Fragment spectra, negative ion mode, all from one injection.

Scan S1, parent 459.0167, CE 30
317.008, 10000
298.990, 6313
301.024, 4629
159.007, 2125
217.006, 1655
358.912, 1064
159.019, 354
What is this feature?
Likely inorganic or metal-containing ion. A better scan would help confirm this. Confidence 0.71. tR 254 s.

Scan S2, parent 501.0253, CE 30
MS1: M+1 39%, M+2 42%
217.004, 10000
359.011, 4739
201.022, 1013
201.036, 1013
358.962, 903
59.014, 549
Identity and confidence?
By mass alone: 59.014 C2H3O2-. Formula candidates: C20H18ClO11S- (score 0.09, explains 100%). tR 254 s.

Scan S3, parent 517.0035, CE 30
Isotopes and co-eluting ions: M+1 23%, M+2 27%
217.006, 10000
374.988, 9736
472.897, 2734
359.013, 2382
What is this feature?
Likely metal adduct ion. Confidence 0.51. tR 254 s.

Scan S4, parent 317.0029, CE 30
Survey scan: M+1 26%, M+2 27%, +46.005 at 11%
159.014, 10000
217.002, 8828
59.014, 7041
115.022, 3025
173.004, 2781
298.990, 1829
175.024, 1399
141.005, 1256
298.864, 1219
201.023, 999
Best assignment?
Neutral losses: H2O to 298.990. By mass alone: 59.014 C2H3O2-. tR 254 s.

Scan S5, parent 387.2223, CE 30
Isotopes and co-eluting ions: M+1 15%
299.208, 10000 C14H27N4O3- loss of C3H4O3
115.088, 2583 C5H11N2O-
130.086, 2473
59.014, 2406 C2H3O2-
116.071, 2076 C5H10NO2-
357.218, 1821 C16H29N4O5- loss of CH2O
129.098, 547
Which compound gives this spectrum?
Likely formula C17H32N4O6 ([M-H]-, ion C17H31N4O6-). A better scan would help confirm this. Confidence 0.90. tR 254 s.

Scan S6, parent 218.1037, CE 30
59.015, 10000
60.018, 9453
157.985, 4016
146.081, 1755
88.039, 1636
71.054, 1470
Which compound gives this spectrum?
Ion formula C9H16NO5-; adduct and structure open. A better scan would help confirm this. Much of the strong signal is not assigned to this ion. The spectrum may be mixed. tR 255 s.

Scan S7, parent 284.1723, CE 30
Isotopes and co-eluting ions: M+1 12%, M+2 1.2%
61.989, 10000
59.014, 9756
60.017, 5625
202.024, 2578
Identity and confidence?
Tentative composition C14H23N2O4-. What was isolated is the M+1 isotope of that ion. Confidence 0.70. tR 256 s.

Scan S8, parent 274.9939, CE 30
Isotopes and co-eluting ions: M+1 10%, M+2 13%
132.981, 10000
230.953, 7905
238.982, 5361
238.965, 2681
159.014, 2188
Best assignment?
Likely inorganic or metal-containing ion. A better scan would help confirm this. Confidence 0.78. tR 257 s.

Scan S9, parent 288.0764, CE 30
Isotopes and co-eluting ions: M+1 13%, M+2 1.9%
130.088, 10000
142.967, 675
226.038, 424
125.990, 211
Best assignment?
Formula candidates: C8H20NO6P2- (score 0.65, explains 93%). If C8H20NO6P2-: fragments: 226.038 C6H14NO4P2-, 142.967 CH5O4P2-, 130.088 C6H12NO2-. tR 257 s.

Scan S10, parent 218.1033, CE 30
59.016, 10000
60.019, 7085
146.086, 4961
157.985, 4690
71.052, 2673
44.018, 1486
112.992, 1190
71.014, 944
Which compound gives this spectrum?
Ion formula C9H16NO5-; adduct and structure open. A better scan would help confirm this. Much of the strong signal is not assigned to this ion. The spectrum may be mixed. tR 257 s.

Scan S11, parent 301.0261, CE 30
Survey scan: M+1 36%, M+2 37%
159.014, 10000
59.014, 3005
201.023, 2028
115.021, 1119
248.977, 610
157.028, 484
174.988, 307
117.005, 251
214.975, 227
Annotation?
By mass alone: 59.014 C2H3O2-. tR 257 s.

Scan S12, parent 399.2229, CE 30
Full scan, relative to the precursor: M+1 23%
114.055, 10000
268.204, 8071 C14H26N3O2-
103.056, 5005 C8H7-
59.012, 757
What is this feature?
Likely formula C18H32N4O6 ([M-H]-, ion C18H31N4O6-). Likely class: Polypeptides. A better scan would help confirm this. Confidence 0.91. tR 260 s.

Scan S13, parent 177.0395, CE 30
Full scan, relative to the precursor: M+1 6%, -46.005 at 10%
59.014, 10000 C2H3O2-
60.018, 4858
75.009, 638 C2H3O3-
Identity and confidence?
Tentative composition C6H9O6-. Confidence 0.68. tR 261 s.

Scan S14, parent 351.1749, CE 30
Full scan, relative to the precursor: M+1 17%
130.086, 10000 C6H12NO2-
119.032, 1437
89.027, 887
182.032, 762
59.013, 578 C2H3O2-
101.025, 567 C4H5O3-
What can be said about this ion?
Tentative composition C14H27N2O8-. Confidence 0.52. tR 261 s.

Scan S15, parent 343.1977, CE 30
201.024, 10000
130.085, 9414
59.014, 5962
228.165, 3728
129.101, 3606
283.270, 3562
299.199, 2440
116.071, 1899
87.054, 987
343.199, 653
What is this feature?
By mass alone: 116.071 C5H10NO2-, 87.054 C3H7N2O-, 59.014 C2H3O2-. The spectrum may be mixed. tR 262 s.

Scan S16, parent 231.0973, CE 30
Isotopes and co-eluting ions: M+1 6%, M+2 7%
101.072, 10000 C4H9N2O-
171.137, 4434
74.023, 4165
127.087, 2183 C6H11N2O-
145.059, 1166
99.010, 963 C4H3O3-
87.009, 452 C3H3O3-
58.028, 369
Best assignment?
Tentative composition C9H15N2O5-. Likely class: Carboxylic acids and derivatives. Confidence 0.69. tR 265 s.

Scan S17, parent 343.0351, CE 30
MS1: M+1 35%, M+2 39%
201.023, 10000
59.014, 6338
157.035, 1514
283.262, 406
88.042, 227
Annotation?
By mass alone: 59.014 C2H3O2-. tR 267 s.

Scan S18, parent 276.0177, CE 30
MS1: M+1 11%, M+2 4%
135.045, 10000 C8H7O2-
196.058, 8608
179.034, 3289 C9H7O4- loss of H3NO3S
183.987, 2668
152.066, 2426
214.993, 2163
59.014, 2078 C2H3O2-
117.007, 1595
159.012, 1240 C6H7O3S-
72.008, 417 C2H2NO2-
Identity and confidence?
Likely formula C9H11NO7S ([M-H]-, ion C9H10NO7S-). A better scan would help confirm this. Confidence 0.75. tR 269 s.

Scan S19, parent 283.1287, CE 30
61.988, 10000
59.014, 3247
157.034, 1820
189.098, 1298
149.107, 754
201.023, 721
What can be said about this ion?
By mass alone: 59.014 C2H3O2-. Formula candidates: C13H19N2O5- (score 0.40, explains 56%). The spectrum may be mixed. tR 269 s.

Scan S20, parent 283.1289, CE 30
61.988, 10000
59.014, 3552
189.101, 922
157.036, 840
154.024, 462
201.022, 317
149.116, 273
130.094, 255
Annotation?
By mass alone: 59.014 C2H3O2-. Formula candidates: C13H19N2O5- (score 0.63, explains 70%). The spectrum may be mixed. tR 269 s.

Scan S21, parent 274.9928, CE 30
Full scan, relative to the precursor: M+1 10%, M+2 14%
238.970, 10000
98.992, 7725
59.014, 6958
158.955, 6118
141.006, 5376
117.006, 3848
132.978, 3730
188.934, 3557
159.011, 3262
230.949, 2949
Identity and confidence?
Likely inorganic or metal-containing ion. A better scan would help confirm this. Confidence 0.78. tR 270 s.

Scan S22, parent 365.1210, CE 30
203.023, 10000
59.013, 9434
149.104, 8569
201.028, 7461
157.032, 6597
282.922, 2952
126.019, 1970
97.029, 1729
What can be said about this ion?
By mass alone: 59.013 C2H3O2-. tR 270 s.

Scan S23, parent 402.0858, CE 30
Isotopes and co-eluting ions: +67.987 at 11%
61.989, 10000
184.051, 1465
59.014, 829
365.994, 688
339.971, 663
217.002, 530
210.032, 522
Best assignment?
By mass alone: 59.014 C2H3O2-. Formula candidates: C16H20NO9S- (score 0.37, explains 80%). tR 271 s.

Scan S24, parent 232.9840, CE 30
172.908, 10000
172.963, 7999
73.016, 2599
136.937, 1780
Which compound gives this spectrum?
Likely inorganic or metal-containing ion. A better scan would help confirm this. Confidence 0.78. The spectrum may be mixed. tR 273 s.

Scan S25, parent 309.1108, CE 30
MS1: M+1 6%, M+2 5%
146.082, 10000 C6H12NO3-
217.116, 2391
116.071, 795 C5H10NO2-
309.111, 778 precursor
129.059, 503
61.991, 465
59.016, 227
Best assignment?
Likely formula C11H22N2O6S ([M-H]-, ion C11H21N2O6S-). Likely class: Carboxylic acids and derivatives. A better scan would help confirm this. Confidence 0.92. tR 273 s.
Ranked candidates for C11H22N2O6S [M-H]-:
  CC(C)(CO)C(O)C(=O)NCCC(=O)NCCS(=O)O (in silico): 20%
  none of these: 80%

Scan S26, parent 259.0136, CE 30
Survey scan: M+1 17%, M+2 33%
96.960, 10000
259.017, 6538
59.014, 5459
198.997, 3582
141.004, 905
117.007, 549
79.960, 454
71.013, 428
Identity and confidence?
Formula candidates: C7H7N4O5S- (score 0.62, explains 94%). Top candidate: [M-H]- of C7H8N4O5S. If C7H7N4O5S-: fragment formulas: 96.960 HO4S-, 71.013 C3H3O2-, 59.014 C2H3O2-. tR 274 s.

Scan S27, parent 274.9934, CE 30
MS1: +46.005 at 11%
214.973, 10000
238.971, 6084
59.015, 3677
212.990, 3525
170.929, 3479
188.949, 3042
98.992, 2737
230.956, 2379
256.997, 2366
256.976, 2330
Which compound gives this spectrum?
Likely inorganic or metal-containing ion. A better scan would help confirm this. Confidence 0.77. tR 275 s.

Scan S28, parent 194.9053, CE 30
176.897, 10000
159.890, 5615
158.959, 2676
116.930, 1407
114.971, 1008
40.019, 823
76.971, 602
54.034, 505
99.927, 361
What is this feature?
Likely inorganic or metal-containing ion. Confidence 0.80. tR 277 s.

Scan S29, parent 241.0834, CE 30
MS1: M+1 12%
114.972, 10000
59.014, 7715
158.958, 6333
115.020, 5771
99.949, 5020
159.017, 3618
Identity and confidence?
Tentative composition C8H15O8-. What was isolated is the M+2 isotope of that ion. tR 279 s.

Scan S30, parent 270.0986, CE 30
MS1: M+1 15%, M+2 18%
178.086, 10000 C10H12NO2- loss of C2H4O4
148.076, 823 C9H10NO-
196.101, 421
What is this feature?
Tentative composition C12H16NO6-. Confidence 0.51. tR 281 s.
Ranked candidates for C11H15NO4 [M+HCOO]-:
  Tetrahydroindol 2, Cn1cc(C=O)c2c1C(C)(O)C(O)CC2O: 21%
  none of these: 79%

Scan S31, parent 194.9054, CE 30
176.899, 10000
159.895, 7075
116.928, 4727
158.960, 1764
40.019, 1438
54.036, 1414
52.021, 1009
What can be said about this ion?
Likely inorganic or metal-containing ion. Confidence 0.80. tR 282 s.

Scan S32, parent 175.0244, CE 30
59.014, 10000 C2H3O2-
114.974, 614
130.955, 507
72.993, 394
112.993, 236
Best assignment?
Ion formula C6H7O6-; adduct and structure open. A better scan would help confirm this. Confidence 0.97. The spectrum may be mixed. tR 286 s.

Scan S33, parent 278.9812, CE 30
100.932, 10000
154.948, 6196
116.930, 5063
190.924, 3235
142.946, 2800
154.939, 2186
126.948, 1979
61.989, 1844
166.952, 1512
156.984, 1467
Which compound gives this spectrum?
Likely inorganic or metal-containing ion. Confidence 0.80. tR 292 s.

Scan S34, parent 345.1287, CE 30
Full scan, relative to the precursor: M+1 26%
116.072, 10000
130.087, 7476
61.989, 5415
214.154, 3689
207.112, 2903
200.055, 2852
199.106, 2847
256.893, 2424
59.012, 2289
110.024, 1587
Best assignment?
By mass alone: 116.072 C5H10NO2-, 59.012 C2H3O2-. tR 294 s.

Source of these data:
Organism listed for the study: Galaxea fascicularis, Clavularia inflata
MS platform: ABI Sciex 6600 TripleTOF
Sample metadata: time: 72 h; method: HILIC, negative mode; material: whole coral holobiont; treatment: control (27 °C); chromatography: HILIC; ACQUITY UPLC BEH Amide (100 x 2.1mm,1.7um)
Dataset: Lineage-Specific Thermal Tolerance Mechanisms in Stony and Soft Corals: Insights from Photophysiology and Metabolomics
Repository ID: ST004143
